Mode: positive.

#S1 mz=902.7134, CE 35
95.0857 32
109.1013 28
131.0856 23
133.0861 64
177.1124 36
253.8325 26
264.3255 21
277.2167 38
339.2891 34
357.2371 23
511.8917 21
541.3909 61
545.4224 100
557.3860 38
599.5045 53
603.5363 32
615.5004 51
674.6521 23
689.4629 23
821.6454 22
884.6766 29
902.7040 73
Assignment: Fragments with one fitting formula: 133.0861 C6H13O3+, 131.0856 C10H11+, 109.1013 C8H13+, 95.0857 C7H11+. Often a marker: 133.0861 (polyethylene glycol unit); isomers are possible. The spectrum may be mixed. RT = 6.6 min

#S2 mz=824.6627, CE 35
95.0856 13 C7H11+
97.1013 15 C7H13+
107.0857 8 C8H11+
109.1013 11 C8H13+
121.1013 8
125.0963 21 C8H13O+
189.1126 18 C9H17O4+
227.1283 78 C12H19O4+
245.1391 7 C12H21O5+
263.2377 9 C18H31O+
339.2907 9 C21H39O3+
483.3700 8 C28H51O6+
489.3593 17
493.3904 12 C30H53O5+
507.3694 54 C30H51O6+
509.3852 100 C30H53O6+
523.3641 14 C30H51O7+
591.4995 15 C37H67O5+
601.5205 64 C39H69O4+
761.5948 8 C46H81O8+ (loss of C2H9NO)
771.6151 59 C48H83O7+ (loss of 2 H2O + NH3)
789.6246 25 C48H85O8+ (loss of H2O + NH3)
Assignment: Ion formula probably C48H90NO9+. RT = 6.6 min

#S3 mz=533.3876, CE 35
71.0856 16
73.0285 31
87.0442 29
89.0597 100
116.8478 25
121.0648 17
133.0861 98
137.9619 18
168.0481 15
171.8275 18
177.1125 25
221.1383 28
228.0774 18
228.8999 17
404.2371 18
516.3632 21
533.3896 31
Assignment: Fragments with one fitting formula: 133.0861 C6H13O3+, 121.0648 C8H9O+, 89.0597 C4H9O2+, 87.0442 C4H7O2+, 73.0285 C3H5O2+, 71.0856 C5H11+. Often a marker: 133.0861 (polyethylene glycol unit), 89.0597 (polyethylene glycol unit); isomers are possible. Candidate ion formulas, none certain: C29H57O6S+ (score 0.15, explains 69%). RT = 6.6 min

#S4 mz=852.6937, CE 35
95.0856 11 C7H11+
97.1013 11 C7H13+
119.0854 7 C9H11+
125.0963 14 C8H13O+
135.1172 7
227.1282 62 C12H19O4+
245.1403 9
263.2376 13 C18H31O+
339.2919 8
489.3600 22
493.3899 19 C30H53O5+
507.3692 55 C30H51O6+
509.3854 100 C30H53O6+
517.3880 9
533.3794 12
591.4991 8 C37H67O5+
601.5194 46 C39H69O4+
617.5150 8 C39H69O5+
771.6148 53 C48H83O7+ (loss of C2H11NO2)
789.6205 13
834.6750 7
852.6956 17 C50H94NO9+ (precursor)
Assignment: Ion formula probably C50H94NO9+. RT = 6.6 min

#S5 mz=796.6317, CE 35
95.0856 15 C7H11+
97.1013 18 C7H13+
107.0856 10 C8H11+
109.1013 17 C8H13+
125.0963 20 C8H13O+
135.1171 10
183.1383 20 C11H19O2+
189.1126 17 C9H17O4+
227.1284 69 C12H19O4+
251.2377 14 C17H31O+
261.2217 12 C18H29O+
279.2324 28 C18H31O2+
313.2746 10 C19H37O3+
339.2905 10 C21H39O3+
479.3759 15
481.3912 18 C29H53O5+
483.3699 57 C28H51O6+
505.3548 32
523.3647 100 C30H51O7+
591.5001 94 C37H67O5+
601.5208 14 C39H69O4+
761.5952 48 C46H81O8+ (loss of H2O + NH3)
Assignment: Ion formula probably C46H86NO9+. RT = 6.6 min

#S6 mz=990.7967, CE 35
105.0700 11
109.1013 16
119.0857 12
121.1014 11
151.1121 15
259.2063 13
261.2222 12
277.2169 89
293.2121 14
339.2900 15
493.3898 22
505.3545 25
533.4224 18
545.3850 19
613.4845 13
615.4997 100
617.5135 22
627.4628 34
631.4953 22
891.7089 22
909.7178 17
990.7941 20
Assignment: Fragments with one fitting formula: 151.1121 C10H15O+, 119.0857 C9H11+, 109.1013 C8H13+, 105.0700 C8H9+. RT = 6.6 min

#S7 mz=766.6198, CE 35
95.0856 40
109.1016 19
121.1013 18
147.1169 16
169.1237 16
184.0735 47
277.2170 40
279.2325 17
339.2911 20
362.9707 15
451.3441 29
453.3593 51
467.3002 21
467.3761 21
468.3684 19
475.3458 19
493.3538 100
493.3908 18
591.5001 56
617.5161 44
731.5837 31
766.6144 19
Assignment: Precursor loses H2O + NH3 to 731.5837. Fragments with one fitting formula: 147.1169 C11H15+, 109.1016 C8H13+, 95.0856 C7H11+. RT = 6.6 min

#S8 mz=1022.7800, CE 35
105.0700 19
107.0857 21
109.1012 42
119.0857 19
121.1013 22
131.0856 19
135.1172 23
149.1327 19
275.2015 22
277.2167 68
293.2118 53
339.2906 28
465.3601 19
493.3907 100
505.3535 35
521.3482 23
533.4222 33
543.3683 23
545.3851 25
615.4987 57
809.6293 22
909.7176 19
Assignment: Fragments with one fitting formula: 149.1327 C11H17+, 131.0856 C10H11+, 119.0857 C9H11+, 109.1012 C8H13+, 107.0857 C8H11+, 105.0700 C8H9+. RT = 6.6 min

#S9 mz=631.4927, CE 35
83.0501 2 C5H7O+
89.0597 6
133.0863 2
172.1105 1
177.1125 2
299.0269 2
308.7174 2
319.2251 6 C18H32NaO3+
391.2919 2
625.9207 2
631.4924 100 C37H68NaO6+ (precursor)
Assignment: Ion formula probably C37H68NaO6+. RT = 6.6 min

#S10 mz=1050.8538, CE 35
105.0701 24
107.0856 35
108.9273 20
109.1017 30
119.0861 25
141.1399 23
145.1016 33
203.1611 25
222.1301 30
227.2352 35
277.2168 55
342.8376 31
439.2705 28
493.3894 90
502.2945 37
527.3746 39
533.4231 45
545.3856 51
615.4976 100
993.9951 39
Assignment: Fragments with one fitting formula: 145.1016 C11H13+, 119.0861 C9H11+, 109.1017 C8H13+, 107.0856 C8H11+, 105.0701 C8H9+. RT = 6.6 min

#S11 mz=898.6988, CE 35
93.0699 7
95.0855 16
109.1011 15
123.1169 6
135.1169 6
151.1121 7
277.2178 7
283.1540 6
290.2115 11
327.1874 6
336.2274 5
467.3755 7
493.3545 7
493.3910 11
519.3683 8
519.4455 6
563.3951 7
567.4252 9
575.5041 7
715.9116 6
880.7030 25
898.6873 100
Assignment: Fragments with one fitting formula: 151.1121 C10H15O+, 123.1169 C9H15+, 109.1011 C8H13+, 95.0855 C7H11+, 93.0699 C7H9+. RT = 6.6 min

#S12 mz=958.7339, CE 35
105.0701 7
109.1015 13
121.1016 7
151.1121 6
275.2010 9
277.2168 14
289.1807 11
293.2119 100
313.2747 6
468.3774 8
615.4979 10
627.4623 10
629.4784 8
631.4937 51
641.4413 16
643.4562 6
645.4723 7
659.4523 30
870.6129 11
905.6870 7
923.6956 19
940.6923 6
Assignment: Precursor loses H2O + NH3 to 923.6956. Fragments with one fitting formula: 151.1121 C10H15O+, 109.1015 C8H13+, 105.0701 C8H9+. RT = 6.6 min

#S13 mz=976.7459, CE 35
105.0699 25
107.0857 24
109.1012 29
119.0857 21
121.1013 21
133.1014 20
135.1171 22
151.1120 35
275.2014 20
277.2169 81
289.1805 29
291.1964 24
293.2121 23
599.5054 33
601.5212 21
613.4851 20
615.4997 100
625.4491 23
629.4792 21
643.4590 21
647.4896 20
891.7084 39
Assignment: Fragments with one fitting formula: 151.1120 C10H15O+, 133.1014 C10H13+, 119.0857 C9H11+, 109.1012 C8H13+, 107.0857 C8H11+, 105.0699 C8H9+. RT = 6.6 min

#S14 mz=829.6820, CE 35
95.0857 2
109.1013 4
124.9999 6 C2H6O4P+
184.0738 100 C5H15NO4P+
211.0944 2
221.1163 2
227.1281 4
313.2748 2
457.2577 2
498.3916 2
515.3727 6
529.3513 2
531.3678 7
547.3616 9
576.5101 3
587.3935 2
641.5115 9
713.4982 26
727.5088 2
741.5272 2
783.5764 2
811.6065 14
Assignment: Ion formula probably C47H94N2O7P+. This scan alone may not settle the call. RT = 6.6 min

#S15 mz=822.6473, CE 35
95.0857 11 C7H11+
97.1013 13 C7H13+
107.0857 10 C8H11+
109.1013 12 C8H13+
121.1014 8
125.0963 12 C8H13O+
135.1171 10
153.1279 13 C10H17O+
183.1385 22 C11H19O2+
189.1124 8 C9H17O4+
227.1284 61 C12H19O4+
251.2379 13 C17H31O+
261.2220 11 C18H29O+
279.2327 29 C18H31O2+
339.2909 13 C21H39O3+
353.2711 8
491.3749 25 C30H51O5+
505.3543 17 C30H49O6+
509.3855 62 C30H53O6+
523.3647 94 C30H51O7+
617.5157 100 C39H69O5+
787.6102 58 C48H83O8+ (loss of H2O + NH3)
Assignment: Ion formula probably C48H88NO9+. RT = 6.6 min

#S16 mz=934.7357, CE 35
95.0856 25 C7H11+
107.0855 11 C8H11+
109.1012 16 C8H13+
131.0857 11 C10H11+
133.1013 11 C10H13+
135.1169 11
149.1328 9 C11H17+
275.2010 27 C18H27O2+
277.2168 30 C18H29O2+
293.2117 100 C18H29O3+
294.2152 9
313.2738 9 C19H37O3+
467.3746 10 C28H51O5+
587.4683 21 C37H63O5+
589.4842 37 C37H65O5+
603.4614 11 C37H63O6+
605.4785 40 C37H65O6+
606.4829 9
643.4587 31
865.6917 21
881.6904 17 C55H93O8+ (loss of 2 H2O + NH3)
899.6927 10
Assignment: Ion formula probably C55H100NO10+. RT = 6.7 min

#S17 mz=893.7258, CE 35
95.0856 86 C7H11+
97.1014 48 C7H13+
107.0856 51 C8H11+
109.1013 77 C8H13+
121.1014 73
133.0856 50
135.1171 62
141.8321 40
277.2170 58 C18H29O2+
293.2120 64 C18H29O3+
300.6886 40
546.4623 62 C35H62O4+•
561.0407 44
564.4693 73
601.5217 50 C39H69O4+
602.4541 56 C37H62O6+•
630.4753 44
805.5585 77
822.6661 71
840.6788 61
875.7206 70
893.7322 100 C57H97O7+ (precursor)
Assignment: Ion formula probably C57H97O7+. RT = 6.7 min.
Ranked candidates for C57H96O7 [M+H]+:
CCCCCC=CCC=CCCCCCCCCCCCC(=O)OCC1OC(OC2CCC3(C)C(=CCC4C3CCC3(C)C(C(C)C=CC(CC)C(C)C)CCC43)C2)C(O)C(O)C1O: 23%
CCC=CCC=CCC=CCCCCCCCCCCCC(=O)OCC1OC(OC2CCC3(C)C(=CCC4C3CCC3(C)C(C(C)CCC(CC)C(C)C)CCC43)C2)C(O)C(O)C1O: 12%
CCCCCC=CCC=CCC=CCCCCCCCCC(=O)OCC1OC(OC2CCC3(C)C(=CCC4C3CCC3(C)C(C(C)CCC(CC)C(C)C)CCC43)C2)C(O)C(O)C1O: 5%
CCCCCCCC=CCC=CCC=CCCCCCCCCC(=O)OCC1OC(OC2CCC3(C)C(=CCC4C3CCC3(C)C(C(C)CCCC(C)C)CCC43)C2)C(O)C(O)C1O: 3%
other: 57%

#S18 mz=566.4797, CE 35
76.9810 39
89.0598 63
98.0573 37
110.0205 42
193.1220 60 C12H17O2+
221.1179 36 C13H17O3+
241.1075 39 C12H17O5+
279.1599 100 C16H23O4+
311.2950 62 C20H39O2+
487.6805 38
Assignment: Ion formula probably C34H64NO5+. This scan alone may not settle the call. RT = 6.7 min

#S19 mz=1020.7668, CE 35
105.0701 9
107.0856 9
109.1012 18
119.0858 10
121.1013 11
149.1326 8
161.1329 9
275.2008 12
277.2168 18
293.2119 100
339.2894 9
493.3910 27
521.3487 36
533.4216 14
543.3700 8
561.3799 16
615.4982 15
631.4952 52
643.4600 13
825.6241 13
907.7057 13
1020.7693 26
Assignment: Fragments with one fitting formula: 161.1329 C12H17+, 149.1326 C11H17+, 119.0858 C9H11+, 109.1012 C8H13+, 107.0856 C8H11+, 105.0701 C8H9+. The spectrum may be mixed. RT = 6.7 min

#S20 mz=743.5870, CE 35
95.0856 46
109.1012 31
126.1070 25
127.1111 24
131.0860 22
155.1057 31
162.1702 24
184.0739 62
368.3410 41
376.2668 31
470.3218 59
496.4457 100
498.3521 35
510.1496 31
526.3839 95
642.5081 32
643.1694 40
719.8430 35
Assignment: Fragments with one fitting formula: 131.0860 C10H11+, 109.1012 C8H13+, 95.0856 C7H11+. RT = 6.7 min

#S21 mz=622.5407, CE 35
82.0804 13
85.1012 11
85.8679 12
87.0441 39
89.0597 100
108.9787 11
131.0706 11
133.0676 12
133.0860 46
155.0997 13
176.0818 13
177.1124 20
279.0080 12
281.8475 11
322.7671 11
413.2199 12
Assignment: Fragments with one fitting formula: 133.0860 C6H13O3+, 131.0706 C6H11O3+, 89.0597 C4H9O2+, 87.0441 C4H7O2+, 85.1012 C6H13+. Often a marker: 133.0860 (polyethylene glycol unit), 89.0597 (polyethylene glycol unit); isomers are possible. The spectrum may be mixed. RT = 6.7 min

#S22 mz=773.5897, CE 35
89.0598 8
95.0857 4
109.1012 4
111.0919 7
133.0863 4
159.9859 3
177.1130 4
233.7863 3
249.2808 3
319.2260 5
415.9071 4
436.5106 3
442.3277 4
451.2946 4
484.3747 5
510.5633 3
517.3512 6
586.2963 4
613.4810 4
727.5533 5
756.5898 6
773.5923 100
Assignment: Fragments with one fitting formula: 133.0863 C6H13O3+, 111.0919 C6H11N2+, 109.1012 C8H13+, 95.0857 C7H11+, 89.0598 C4H9O2+. Often a marker: 133.0863 (polyethylene glycol unit), 89.0598 (polyethylene glycol unit); isomers are possible. RT = 6.7 min

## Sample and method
Source: Homo sapiens
Acquired on: Obitrap ID-X Tribrid
Clinical group: deceased body donor
Method: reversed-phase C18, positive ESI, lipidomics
Time: 2-10 days (fresh, pre-placement)
Decomposition stage: Fresh
Material: tibial bone
Title: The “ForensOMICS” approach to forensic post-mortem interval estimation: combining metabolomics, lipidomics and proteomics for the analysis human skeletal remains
